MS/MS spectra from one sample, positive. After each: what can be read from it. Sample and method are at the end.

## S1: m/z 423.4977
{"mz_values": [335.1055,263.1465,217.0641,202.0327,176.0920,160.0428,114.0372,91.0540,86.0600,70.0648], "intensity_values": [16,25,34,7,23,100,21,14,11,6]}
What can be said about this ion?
By mass alone: 91.0540 C7H7+, 86.0600 C4H8NO+, 70.0648 C4H8N+. No confident formula. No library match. RT 5.6 min.

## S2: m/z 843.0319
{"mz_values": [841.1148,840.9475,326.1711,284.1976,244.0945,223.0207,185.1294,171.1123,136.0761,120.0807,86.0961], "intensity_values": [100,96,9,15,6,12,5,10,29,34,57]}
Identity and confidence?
By mass alone: 136.0761 C8H10NO+, 120.0807 C8H10N+, 86.0961 C5H12N+. Possible markers: 136.0761 (tyrosine immonium), 120.0807 (phenylalanine immonium), 86.0961 (leucine or isoleucine immonium). No confident formula. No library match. RT 9.8 min.

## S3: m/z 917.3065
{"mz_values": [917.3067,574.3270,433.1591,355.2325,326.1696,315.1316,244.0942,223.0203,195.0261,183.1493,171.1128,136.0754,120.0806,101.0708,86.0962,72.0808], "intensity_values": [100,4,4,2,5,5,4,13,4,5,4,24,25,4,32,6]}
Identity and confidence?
By mass alone: 136.0754 C8H10NO+, 120.0806 C8H10N+, 101.0708 C4H9N2O+, 86.0962 C5H12N+, 72.0808 C4H10N+. Possible markers: 136.0754 (tyrosine immonium), 120.0806 (phenylalanine immonium), 86.0962 (leucine or isoleucine immonium). No confident formula. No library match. RT 9.8 min.

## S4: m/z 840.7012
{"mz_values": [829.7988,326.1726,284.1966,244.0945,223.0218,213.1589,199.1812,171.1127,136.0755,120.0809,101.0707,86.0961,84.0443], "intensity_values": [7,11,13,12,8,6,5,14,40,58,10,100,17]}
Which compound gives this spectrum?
By mass alone: 136.0755 C8H10NO+, 120.0809 C8H10N+, 101.0707 C4H9N2O+, 86.0961 C5H12N+, 84.0443 C4H6NO+. Possible markers: 136.0755 (tyrosine immonium), 120.0809 (phenylalanine immonium), 86.0961 (leucine or isoleucine immonium). No confident formula. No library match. RT 10.0 min.

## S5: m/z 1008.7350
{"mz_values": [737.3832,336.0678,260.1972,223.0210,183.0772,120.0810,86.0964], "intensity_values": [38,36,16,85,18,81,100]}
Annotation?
By mass alone: 120.0810 C8H10N+, 86.0964 C5H12N+. Possible markers: 120.0810 (phenylalanine immonium), 86.0964 (leucine or isoleucine immonium). No confident formula. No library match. RT 9.8 min.

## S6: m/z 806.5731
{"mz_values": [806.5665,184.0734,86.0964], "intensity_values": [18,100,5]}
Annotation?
Main product ions: 184.0734 C5H15NO4P+, 86.0964 C5H12N+. Best ion formula, uncertain: C46H81NO8P+. Likely class: Glycerophospholipids. RT 20.2 min.

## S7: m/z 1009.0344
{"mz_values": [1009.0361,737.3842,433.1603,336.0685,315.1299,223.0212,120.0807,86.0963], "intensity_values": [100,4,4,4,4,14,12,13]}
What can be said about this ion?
By mass alone: 120.0807 C8H10N+, 86.0963 C5H12N+. Possible markers: 120.0807 (phenylalanine immonium), 86.0963 (leucine or isoleucine immonium). No confident formula. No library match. RT 9.8 min.

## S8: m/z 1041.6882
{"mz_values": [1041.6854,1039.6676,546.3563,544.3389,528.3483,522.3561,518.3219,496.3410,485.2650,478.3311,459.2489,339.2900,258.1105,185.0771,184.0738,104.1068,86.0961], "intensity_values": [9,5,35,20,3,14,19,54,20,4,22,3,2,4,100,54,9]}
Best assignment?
By mass alone: 104.1068 C5H14NO+, 86.0961 C5H12N+. Possible markers: 104.1068 (choline). No confident formula. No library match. RT 11.9 min.

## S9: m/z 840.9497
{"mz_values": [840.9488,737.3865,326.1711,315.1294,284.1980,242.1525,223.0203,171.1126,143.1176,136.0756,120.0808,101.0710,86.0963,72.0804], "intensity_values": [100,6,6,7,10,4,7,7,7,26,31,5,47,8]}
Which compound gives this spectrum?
By mass alone: 171.1126 C8H15N2O2+, 143.1176 C7H15N2O+, 136.0756 C8H10NO+, 120.0808 C8H10N+, 101.0710 C4H9N2O+, 86.0963 C5H12N+, 72.0804 C4H10N+. Possible markers: 136.0756 (tyrosine immonium), 120.0808 (phenylalanine immonium), 86.0963 (leucine or isoleucine immonium). No confident formula. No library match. RT 9.7 min.

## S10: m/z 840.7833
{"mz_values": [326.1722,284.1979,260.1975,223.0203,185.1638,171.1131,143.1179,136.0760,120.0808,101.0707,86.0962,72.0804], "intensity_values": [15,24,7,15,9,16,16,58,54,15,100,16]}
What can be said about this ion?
By mass alone: 143.1179 C7H15N2O+, 136.0760 C8H10NO+, 120.0808 C8H10N+, 101.0707 C4H9N2O+, 86.0962 C5H12N+, 72.0804 C4H10N+. Possible markers: 136.0760 (tyrosine immonium), 120.0808 (phenylalanine immonium), 86.0962 (leucine or isoleucine immonium). No confident formula. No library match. RT 9.7 min.

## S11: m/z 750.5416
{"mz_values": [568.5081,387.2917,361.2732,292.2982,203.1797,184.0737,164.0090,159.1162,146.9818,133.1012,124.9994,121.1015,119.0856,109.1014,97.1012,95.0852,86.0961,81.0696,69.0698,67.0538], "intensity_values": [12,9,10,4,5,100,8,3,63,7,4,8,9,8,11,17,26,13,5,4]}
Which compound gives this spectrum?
Ion formula C43H77NO7P+; adduct and structure open. A better scan would help confirm this. RT 22.6 min.

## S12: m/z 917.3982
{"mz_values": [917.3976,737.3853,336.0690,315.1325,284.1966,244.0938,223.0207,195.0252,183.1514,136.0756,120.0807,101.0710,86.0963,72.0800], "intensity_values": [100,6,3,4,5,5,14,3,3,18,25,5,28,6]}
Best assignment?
By mass alone: 136.0756 C8H10NO+, 120.0807 C8H10N+, 101.0710 C4H9N2O+, 86.0963 C5H12N+, 72.0800 C4H10N+. Possible markers: 136.0756 (tyrosine immonium), 120.0807 (phenylalanine immonium), 86.0963 (leucine or isoleucine immonium). No confident formula. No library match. RT 9.8 min.

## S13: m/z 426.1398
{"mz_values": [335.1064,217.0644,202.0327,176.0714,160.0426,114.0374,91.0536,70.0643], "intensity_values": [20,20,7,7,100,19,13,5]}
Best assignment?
[M+H]+ of C19H24N2O7S; a weak lead is Furbucillin, CC(C)CC(OC(=O)c1ccco1)C(=O)NC1C(=O)N2C1SC(C)(C)C2C(=O)O or something close to it. What was isolated is the M+1 isotope of that ion. RT 5.6 min.

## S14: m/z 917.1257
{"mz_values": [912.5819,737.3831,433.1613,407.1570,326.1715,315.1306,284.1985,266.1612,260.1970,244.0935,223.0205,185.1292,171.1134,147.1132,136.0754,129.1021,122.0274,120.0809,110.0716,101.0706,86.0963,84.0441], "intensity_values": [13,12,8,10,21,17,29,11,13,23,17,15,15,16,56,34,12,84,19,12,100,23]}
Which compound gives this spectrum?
By mass alone: 136.0754 C8H10NO+, 129.1021 C6H13N2O+, 120.0809 C8H10N+, 101.0706 C4H9N2O+, 86.0963 C5H12N+, 84.0441 C4H6NO+. Possible markers: 136.0754 (tyrosine immonium), 120.0809 (phenylalanine immonium), 86.0963 (leucine or isoleucine immonium). No confident formula. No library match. RT 9.7 min.

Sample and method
Species: Mus musculus
Mass spectrometer: impact II
Study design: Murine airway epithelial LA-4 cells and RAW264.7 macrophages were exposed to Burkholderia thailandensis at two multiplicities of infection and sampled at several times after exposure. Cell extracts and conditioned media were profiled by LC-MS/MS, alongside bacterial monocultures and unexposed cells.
Preparation in this study: Extracts of adherent cells and conditioned media analysed by LC-MS/MS on a Bruker impact II qTOF.
Run details: material: cells; strain: LA-4; treatment: exposed to B. thailandensis; time: 3 h post exposure
Title: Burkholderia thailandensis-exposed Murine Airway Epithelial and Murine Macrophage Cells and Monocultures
